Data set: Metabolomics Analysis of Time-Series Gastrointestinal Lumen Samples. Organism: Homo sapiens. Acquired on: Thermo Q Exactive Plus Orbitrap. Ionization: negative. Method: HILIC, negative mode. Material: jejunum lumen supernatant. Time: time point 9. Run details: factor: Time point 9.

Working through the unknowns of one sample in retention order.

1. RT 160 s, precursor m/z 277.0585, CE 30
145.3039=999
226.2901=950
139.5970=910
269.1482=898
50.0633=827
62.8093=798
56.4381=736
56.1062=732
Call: Tentative composition C10H14ClN2O5-. Another ion of the same compound would help confirm this. Much of the strong signal is not assigned to this ion.

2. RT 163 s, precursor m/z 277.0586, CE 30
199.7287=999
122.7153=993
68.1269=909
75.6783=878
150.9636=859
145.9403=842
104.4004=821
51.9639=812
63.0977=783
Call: Tentative composition C10H14ClN2O5-. Another ion of the same compound would help confirm this. Much of the strong signal is not assigned to this ion.

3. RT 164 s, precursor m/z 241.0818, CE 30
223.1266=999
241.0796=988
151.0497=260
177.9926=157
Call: Composition C10H13N2O5-; not identified further. A better scan would help confirm this.

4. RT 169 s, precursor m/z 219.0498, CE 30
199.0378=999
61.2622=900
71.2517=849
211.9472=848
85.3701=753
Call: Tentative composition C8H11O7-. A better scan would help confirm this. Much of the strong signal is not assigned to this ion.

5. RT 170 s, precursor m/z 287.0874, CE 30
241.0820=999 = C10H13N2O5- (CH2O2 lost)
74.3926=115
175.6372=114
103.1550=112
53.3553=107
79.4140=101
Call: Tentative composition C11H15N2O7-. A better scan would help confirm this. (p = 0.75)

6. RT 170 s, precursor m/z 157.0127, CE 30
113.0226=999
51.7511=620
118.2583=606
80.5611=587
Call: Tentative composition C6H5O5-. Another ion of the same compound would help confirm this.

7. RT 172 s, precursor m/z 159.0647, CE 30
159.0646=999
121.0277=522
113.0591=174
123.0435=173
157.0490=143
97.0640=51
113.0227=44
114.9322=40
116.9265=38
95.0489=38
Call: Composition C7H11O4-; not identified further.

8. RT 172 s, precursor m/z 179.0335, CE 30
135.0435=999 = C8H7O2- (CO2 lost)
179.0335=310 = C9H7O4- precursor
Call: C9H7O4-; most likely C9H8O4 as [M-H]-. No structure assigned. A better scan would help confirm this. (p = 0.90).
Ranked candidates for C9H8O4 [M-H]-: Caffeic acid, O=C(O)C=Cc1ccc(O)c(O)c1 0.13 | other 0.87

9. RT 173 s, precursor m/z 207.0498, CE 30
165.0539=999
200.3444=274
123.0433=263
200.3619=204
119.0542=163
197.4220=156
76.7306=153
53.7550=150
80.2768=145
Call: Composition C7H11O7-; not identified further. A better scan would help confirm this. Much of the strong signal is not assigned to this ion.

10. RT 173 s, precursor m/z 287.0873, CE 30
241.0819=999 = C10H13N2O5- (CH2O2 lost)
56.7762=66
54.9670=56
90.4687=56
126.2155=55
60.1040=52
56.8925=51
Call: Composition C11H15N2O7-; not identified further. (p = 0.92)

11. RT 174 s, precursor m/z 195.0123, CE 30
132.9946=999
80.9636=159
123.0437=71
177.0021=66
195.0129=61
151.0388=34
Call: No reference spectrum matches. Candidate ion formulas, none certain: C9H7O3S-, score 0.45.

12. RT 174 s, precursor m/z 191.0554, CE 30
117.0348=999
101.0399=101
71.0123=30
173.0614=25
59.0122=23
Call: Tentative composition C7H11O6-. A better scan would help confirm this. The spectrum may be mixed.

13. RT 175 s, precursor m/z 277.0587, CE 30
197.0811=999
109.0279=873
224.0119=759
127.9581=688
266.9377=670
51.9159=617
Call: Tentative composition C10H14ClN2O5-. Another ion of the same compound would help confirm this.

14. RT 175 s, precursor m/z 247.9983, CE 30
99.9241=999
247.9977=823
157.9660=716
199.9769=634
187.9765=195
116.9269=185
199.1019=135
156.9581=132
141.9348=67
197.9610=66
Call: Likely inorganic or metal-containing ion. (p = 0.80)

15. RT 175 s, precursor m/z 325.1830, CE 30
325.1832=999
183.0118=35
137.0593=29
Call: Tentative composition C18H29O3S-. A better scan would help confirm this.

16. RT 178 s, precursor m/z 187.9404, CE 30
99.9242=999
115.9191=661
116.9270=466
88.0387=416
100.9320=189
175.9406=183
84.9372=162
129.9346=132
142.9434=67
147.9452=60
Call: Likely inorganic or metal-containing ion. (p = 0.80)

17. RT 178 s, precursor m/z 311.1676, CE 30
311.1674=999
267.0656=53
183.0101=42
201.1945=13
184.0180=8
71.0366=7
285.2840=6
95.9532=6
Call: Tentative composition C17H27O3S-.

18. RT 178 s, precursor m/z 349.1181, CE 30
119.0486=999 = C8H7O- (*C=Cc1ccc(O)cc1)
229.0605=844 = C12H9N2O3- (*C(=O)NC(Cc1c[nH]c2ccccc12)C(=O)O)
145.0279=636 = C9H5O2- (*C(=O)C=Cc1ccc(O)cc1)
100.0024=348 = C3H2NO3-
186.0551=326 = C11H8NO2- (*C(Cc1c[nH]c2ccccc12)C(=O)O)
142.0648=296 = C10H8N-
157.0759=267 = C10H9N2-
193.0491=231 = C10H9O4-
305.1288=199
175.0383=83 = C10H7O3-
Call: [M-H]- of C20H18N2O4, probably O=C(C=Cc1ccc(O)cc1)NC(Cc1c[nH]c2ccccc12)C(=O)O. Class: Carboxylic acids and derivatives. (p = 0.75).
Ranked candidates for C20H18N2O4 [M-H]-: O=C(C=Cc1ccc(O)cc1)NC(Cc1c[nH]c2ccccc12)C(=O)O 0.75 | other 0.25

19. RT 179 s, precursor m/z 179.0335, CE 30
135.0435=999 = C8H7O2- (CO2 lost)
179.0337=351 = C9H7O4- precursor
Call: C9H7O4-; most likely C9H8O4 as [M-H]-. No structure assigned. A better scan would help confirm this. (p = 0.83).
Ranked candidates for C9H8O4 [M-H]-: Caffeic acid, O=C(O)C=Cc1ccc(O)c(O)c1 0.15 | other 0.85

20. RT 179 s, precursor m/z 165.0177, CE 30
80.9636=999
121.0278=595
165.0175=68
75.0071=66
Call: C8H5O4-; most likely C8H6O4 as [M-H]-. No structure assigned. The spectrum may be mixed.

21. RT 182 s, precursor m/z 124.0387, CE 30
124.0387=999 = C6H6NO2- precursor
109.0153=302 = C5H3NO2-•
96.0440=71 = C5H6NO- (CO lost)
67.0174=12
Call: C6H6NO2-; most likely C6H7NO2 as [M-H]-. No structure assigned. (p = 0.86)

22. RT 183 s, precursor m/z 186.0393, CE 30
124.0387=999 = C6H6NO2- (CH2O3 lost)
Call: Tentative composition C7H8NO5-. A better scan would help confirm this. (p = 0.83)

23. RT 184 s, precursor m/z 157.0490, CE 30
113.0591=999 = C6H9O2- (CO2 lost)
113.0227=290 = C5H5O3- (C2H4O lost)
157.0493=112 = C7H9O4- precursor
139.0022=95
85.0278=39
95.0122=34
Call: C7H9O4-; most likely C7H10O4 as [M-H]-. No structure assigned. (p = 0.81)

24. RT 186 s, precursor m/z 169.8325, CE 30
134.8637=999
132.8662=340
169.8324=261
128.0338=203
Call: Likely inorganic or metal-containing ion. (p = 0.80)

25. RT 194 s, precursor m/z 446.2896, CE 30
446.2892=999 = C26H40NO5- precursor
74.0231=410 = C2H4NO2-
402.2994=22 = C25H40NO3- (CO2 lost)
Call: Tentative composition C26H40NO5-. (p = 0.62).
Ranked candidates for C26H41NO5 [M-H]-: 7-oxo-glycolithocholate, CC(CCC(=O)NCC(=O)O)C1CCC2C3C(=O)CC4CC(O)CCC4(C)C3CCC12C 0.21 | CC(CCC(=O)NCC(=O)O)C1CCC2C3CCC4CC(=O)CCC4(C)C3CC(O)C12C (in silico) 0.04 | other 0.75

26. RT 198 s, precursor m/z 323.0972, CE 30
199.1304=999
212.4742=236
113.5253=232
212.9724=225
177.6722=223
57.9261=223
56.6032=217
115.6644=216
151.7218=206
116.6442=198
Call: Tentative composition C12H19O10-. A better scan would help confirm this. Much of the strong signal is not assigned to this ion.

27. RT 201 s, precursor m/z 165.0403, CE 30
165.0402=999 = C6H5N4O2- precursor
121.0279=95 = C5H3N3O-•
122.0343=73 = C5H4N3O- (HNCO lost)
150.0166=53
163.0300=8
Call: C6H5N4O2-; most likely C6H6N4O2 as [M-H]-. No structure assigned. (p = 0.90).
Ranked candidates for C6H6N4O2 [M-H]-: 7-methylxanthine, Cn1cnc2nc(O)nc(O)c21 0.27 | 3-Methylxanthine, Cn1c(=O)[nH]c(=O)c2[nH]cnc21 0.04 | other 0.69

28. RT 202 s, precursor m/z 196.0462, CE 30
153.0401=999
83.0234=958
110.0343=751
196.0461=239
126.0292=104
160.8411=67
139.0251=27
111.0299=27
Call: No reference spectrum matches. Candidate ion formulas, none certain: C6H6N5O3-, score 0.70. Top candidate: [M-H]- of C6H7N5O3. If C6H6N5O3-: assigned ions: 153.0401 C5H5N4O2-, 126.0292 C4H4N3O2-, 110.0343 C4H4N3O-, 83.0234 C3H3N2O-. Neutral losses: HNCO to 153.0401.

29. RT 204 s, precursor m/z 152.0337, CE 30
108.0438=999 = C6H6NO- (CO2 lost)
66.0333=284 = C4H4N- (C3H2O3 lost)
152.0332=176 = C7H6NO3- precursor
132.0116=57
Call: C7H6NO3-; most likely C7H7NO3 as [M-H]-. No structure assigned. (p = 0.90).
Ranked candidates for C7H7NO3 [M-H]-: 4-aminosalicylic acid, Nc1ccc(C(=O)O)c(O)c1 0.14 | 3-amino-5-hydroxybenzoic acid, Nc1cc(O)cc(C(=O)O)c1 0.09 | 5-acetyl-1H-pyrrole-3-carboxylic acid, CC(=O)c1cc(C(=O)O)c[nH]1 0.07 | 7-oxo-1-azabicyclo[3.2.0]hept-2-ene-2-carboxylic acid, O=C(O)C1=CCC2CC(=O)N12 0.04 | CC(=O)c1c[nH]cc1C(=O)O (in silico) 0.03 | other 0.63

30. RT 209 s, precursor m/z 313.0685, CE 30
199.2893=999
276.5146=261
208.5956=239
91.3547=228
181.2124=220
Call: Tentative composition C11H18ClO8-. Another ion of the same compound would help confirm this. Much of the strong signal is not assigned to this ion.
